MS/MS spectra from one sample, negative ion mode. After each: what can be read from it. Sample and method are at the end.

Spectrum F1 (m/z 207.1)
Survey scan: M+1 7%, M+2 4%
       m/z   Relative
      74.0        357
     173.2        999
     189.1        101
Ion formula probably C10H11N2OS-. May be an in-source fragment. RT = 2291 s Energy setting: 35.

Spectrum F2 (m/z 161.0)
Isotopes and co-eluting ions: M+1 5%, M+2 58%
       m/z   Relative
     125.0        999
Ion formula probably C6H3Cl2O-. May be an in-source fragment. RT = 2266 s Energy setting: 35.

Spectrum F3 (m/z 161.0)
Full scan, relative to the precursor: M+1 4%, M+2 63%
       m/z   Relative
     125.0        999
The ion is C6H3Cl2O-. This scan alone may not settle the call. RT = 2277 s Energy setting: 35.

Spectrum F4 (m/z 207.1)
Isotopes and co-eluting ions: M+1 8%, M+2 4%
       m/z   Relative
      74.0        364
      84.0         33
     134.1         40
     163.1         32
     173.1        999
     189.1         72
Ion formula probably C10H11N2OS-. May be an in-source fragment. RT = 2260 s Energy setting: 35.

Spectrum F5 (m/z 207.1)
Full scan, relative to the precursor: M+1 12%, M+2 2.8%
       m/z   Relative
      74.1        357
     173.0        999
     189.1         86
Ion formula probably C10H11N2OS-. May be an in-source fragment. RT = 2290 s Energy setting: 35.

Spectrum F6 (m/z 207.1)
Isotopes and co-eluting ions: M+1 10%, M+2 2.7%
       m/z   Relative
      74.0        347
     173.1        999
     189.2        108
Ion formula probably C10H11N2OS-. May be an in-source fragment. RT = 2256 s Energy setting: 35.

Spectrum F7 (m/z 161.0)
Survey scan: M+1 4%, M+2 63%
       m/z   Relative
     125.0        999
Ion formula probably C6H3Cl2O-. May be an in-source fragment. RT = 2284 s Energy setting: 35.

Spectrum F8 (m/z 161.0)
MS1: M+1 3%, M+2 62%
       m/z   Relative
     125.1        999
The ion is C6H3Cl2O-. May be an in-source fragment. RT = 2256 s Energy setting: 35.

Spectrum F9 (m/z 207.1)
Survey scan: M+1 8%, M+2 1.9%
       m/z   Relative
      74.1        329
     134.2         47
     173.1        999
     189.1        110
Ion formula probably C10H11N2OS-. May be an in-source fragment. RT = 2288 s Energy setting: 35.

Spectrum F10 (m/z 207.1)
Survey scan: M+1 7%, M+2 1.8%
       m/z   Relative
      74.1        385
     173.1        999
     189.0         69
Ion formula probably C10H11N2OS-. May be an in-source fragment. RT = 2258 s Energy setting: 35.

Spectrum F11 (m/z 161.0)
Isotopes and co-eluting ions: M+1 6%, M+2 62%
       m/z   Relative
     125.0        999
The ion is C6H3Cl2O-. This scan alone may not settle the call. RT = 2268 s Energy setting: 35.

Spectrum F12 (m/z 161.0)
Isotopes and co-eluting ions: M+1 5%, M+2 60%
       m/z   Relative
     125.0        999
The ion is C6H3Cl2O-. This scan alone may not settle the call. RT = 2280 s Energy setting: 35.

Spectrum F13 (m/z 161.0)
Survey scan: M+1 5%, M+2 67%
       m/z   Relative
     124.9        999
The ion is C6H3Cl2O-. This scan alone may not settle the call. RT = 2265 s Energy setting: 35.

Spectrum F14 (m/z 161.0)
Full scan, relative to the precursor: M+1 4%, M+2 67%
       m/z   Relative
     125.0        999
Ion formula probably C6H3Cl2O-. This scan alone may not settle the call. RT = 2289 s Energy setting: 35.

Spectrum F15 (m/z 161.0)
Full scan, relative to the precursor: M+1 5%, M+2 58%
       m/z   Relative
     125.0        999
Ion formula probably C6H3Cl2O-. This scan alone may not settle the call. RT = 2293 s Energy setting: 35.

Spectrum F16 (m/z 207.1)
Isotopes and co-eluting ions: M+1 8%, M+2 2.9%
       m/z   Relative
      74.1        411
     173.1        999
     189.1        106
Ion formula probably C10H11N2OS-. May be an in-source fragment. RT = 2286 s Energy setting: 35.

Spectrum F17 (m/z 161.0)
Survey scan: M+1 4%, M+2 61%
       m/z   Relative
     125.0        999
The ion is C6H3Cl2O-. This scan alone may not settle the call. RT = 2275 s Energy setting: 35.

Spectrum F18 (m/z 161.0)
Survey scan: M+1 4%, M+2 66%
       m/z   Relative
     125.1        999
The ion is C6H3Cl2O-. This scan alone may not settle the call. RT = 2263 s Energy setting: 35.

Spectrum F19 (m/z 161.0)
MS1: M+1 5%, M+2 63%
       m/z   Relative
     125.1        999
Ion formula probably C6H3Cl2O-. This scan alone may not settle the call. RT = 2305 s Energy setting: 35.

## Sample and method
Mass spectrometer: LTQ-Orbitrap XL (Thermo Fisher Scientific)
This injection: blank or medium control
Study: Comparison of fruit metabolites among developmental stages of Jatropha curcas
